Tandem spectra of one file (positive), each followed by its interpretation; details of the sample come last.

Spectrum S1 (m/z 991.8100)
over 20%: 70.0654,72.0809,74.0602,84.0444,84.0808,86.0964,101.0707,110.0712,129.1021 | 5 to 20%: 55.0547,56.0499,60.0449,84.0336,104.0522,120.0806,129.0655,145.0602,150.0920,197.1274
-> Low-mass fragments fit 145.0602 C5H9N2O3+, 129.1021 C6H13N2O+, 129.0655 C5H9N2O2+, 120.0806 C8H10N+, 110.0712 C5H8N3+, 101.0707 C4H9N2O+, 86.0964 C5H12N+, 84.0808 C5H10N+, 84.0444 C4H6NO+, 74.0602 C3H8NO+, 72.0809 C4H10N+, 70.0654 C4H8N+, 60.0449 C2H6NO+, 56.0499 C3H6N+, 55.0547 C4H7+. Possible markers: 110.0712 (histidine immonium), 86.0964 (leucine or isoleucine immonium), 84.0808 (lysine or pipecolate immonium). RT = 232 s

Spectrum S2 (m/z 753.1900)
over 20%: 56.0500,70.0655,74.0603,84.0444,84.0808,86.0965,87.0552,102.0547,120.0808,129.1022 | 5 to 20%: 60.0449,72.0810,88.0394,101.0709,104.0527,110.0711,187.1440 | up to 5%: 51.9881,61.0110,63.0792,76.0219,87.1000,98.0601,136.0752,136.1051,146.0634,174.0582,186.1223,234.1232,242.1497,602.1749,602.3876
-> Low-mass fragments fit 129.1022 C6H13N2O+, 120.0808 C8H10N+, 110.0711 C5H8N3+, 102.0547 C4H8NO2+, 101.0709 C4H9N2O+, 88.0394 C3H6NO2+, 87.0552 C3H7N2O+, 86.0965 C5H12N+, 84.0808 C5H10N+, 84.0444 C4H6NO+, 74.0603 C3H8NO+, 72.0810 C4H10N+, 70.0655 C4H8N+, 60.0449 C2H6NO+, 56.0500 C3H6N+. Possible markers: 120.0808 (phenylalanine immonium), 86.0965 (leucine or isoleucine immonium), 84.0808 (lysine or pipecolate immonium). RT = 254 s

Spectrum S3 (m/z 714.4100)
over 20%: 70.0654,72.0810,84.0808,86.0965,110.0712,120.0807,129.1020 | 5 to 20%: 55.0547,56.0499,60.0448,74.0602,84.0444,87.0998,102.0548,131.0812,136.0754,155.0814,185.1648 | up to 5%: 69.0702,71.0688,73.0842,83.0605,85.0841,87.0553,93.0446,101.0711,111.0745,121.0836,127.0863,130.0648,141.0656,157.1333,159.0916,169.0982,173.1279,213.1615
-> Low-mass fragments fit 155.0814 C7H11N2O2+, 136.0754 C8H10NO+, 131.0812 C5H11N2O2+, 129.1020 C6H13N2O+, 120.0807 C8H10N+, 110.0712 C5H8N3+, 102.0548 C4H8NO2+, 86.0965 C5H12N+, 84.0808 C5H10N+, 84.0444 C4H6NO+, 74.0602 C3H8NO+, 72.0810 C4H10N+, 70.0654 C4H8N+, 60.0448 C2H6NO+, 56.0499 C3H6N+, 55.0547 C4H7+. Possible markers: 120.0807 (phenylalanine immonium), 110.0712 (histidine immonium), 86.0965 (leucine or isoleucine immonium). Ranked ion formulas (unconfirmed): C42H56N3O7+ (97% of fragment height). RT = 278 s

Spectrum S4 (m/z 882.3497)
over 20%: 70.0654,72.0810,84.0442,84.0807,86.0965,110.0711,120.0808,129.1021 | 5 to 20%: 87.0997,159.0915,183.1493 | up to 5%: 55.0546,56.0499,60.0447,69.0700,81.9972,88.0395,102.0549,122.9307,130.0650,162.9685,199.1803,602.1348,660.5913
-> Low-mass fragments fit 159.0915 C10H11N2+, 129.1021 C6H13N2O+, 120.0808 C8H10N+, 110.0711 C5H8N3+, 86.0965 C5H12N+, 84.0807 C5H10N+, 84.0442 C4H6NO+, 72.0810 C4H10N+, 70.0654 C4H8N+. Possible markers: 159.0915 (tryptophan immonium), 120.0808 (phenylalanine immonium), 110.0711 (histidine immonium). RT = 334 s

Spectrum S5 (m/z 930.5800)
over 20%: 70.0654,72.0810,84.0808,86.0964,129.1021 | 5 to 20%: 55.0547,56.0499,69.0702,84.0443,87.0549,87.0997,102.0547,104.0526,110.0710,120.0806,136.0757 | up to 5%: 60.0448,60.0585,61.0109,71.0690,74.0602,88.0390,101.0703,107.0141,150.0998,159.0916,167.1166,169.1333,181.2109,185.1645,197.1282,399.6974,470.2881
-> Low-mass fragments fit 136.0757 C8H10NO+, 129.1021 C6H13N2O+, 120.0806 C8H10N+, 110.0710 C5H8N3+, 102.0547 C4H8NO2+, 87.0549 C3H7N2O+, 86.0964 C5H12N+, 84.0808 C5H10N+, 84.0443 C4H6NO+, 72.0810 C4H10N+, 70.0654 C4H8N+, 69.0702 C5H9+, 56.0499 C3H6N+, 55.0547 C4H7+. Possible markers: 110.0710 (histidine immonium), 86.0964 (leucine or isoleucine immonium), 84.0808 (lysine or pipecolate immonium). RT = 335 s

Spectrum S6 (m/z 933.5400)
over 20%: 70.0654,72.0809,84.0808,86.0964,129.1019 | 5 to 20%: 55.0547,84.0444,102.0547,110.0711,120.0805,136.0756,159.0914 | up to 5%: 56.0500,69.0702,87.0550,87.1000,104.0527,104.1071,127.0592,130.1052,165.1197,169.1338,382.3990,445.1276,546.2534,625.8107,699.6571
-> Low-mass fragments fit 159.0914 C10H11N2+, 136.0756 C8H10NO+, 129.1019 C6H13N2O+, 120.0805 C8H10N+, 110.0711 C5H8N3+, 102.0547 C4H8NO2+, 86.0964 C5H12N+, 84.0808 C5H10N+, 84.0444 C4H6NO+, 72.0809 C4H10N+, 70.0654 C4H8N+, 55.0547 C4H7+. Possible markers: 86.0964 (leucine or isoleucine immonium), 84.0808 (lysine or pipecolate immonium), 84.0444 (glutamate or glutamine fragment). RT = 347 s

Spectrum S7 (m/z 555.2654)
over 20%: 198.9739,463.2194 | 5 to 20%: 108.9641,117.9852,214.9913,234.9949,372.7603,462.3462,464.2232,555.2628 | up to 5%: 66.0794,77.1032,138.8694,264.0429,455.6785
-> Ion formula probably C26H45NaO9P+. Another ion of the same compound would help confirm this. Much of the strong signal is not assigned to this ion. RT = 394 s

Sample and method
Source: Mus musculus
MS platform: Q Exactive
Preparation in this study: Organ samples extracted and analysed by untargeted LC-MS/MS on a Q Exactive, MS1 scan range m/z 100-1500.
Run details: material: lung; sex: female
Study: ABX 3D Mouse Plates 22-28
Tags: 3DMouse
Repository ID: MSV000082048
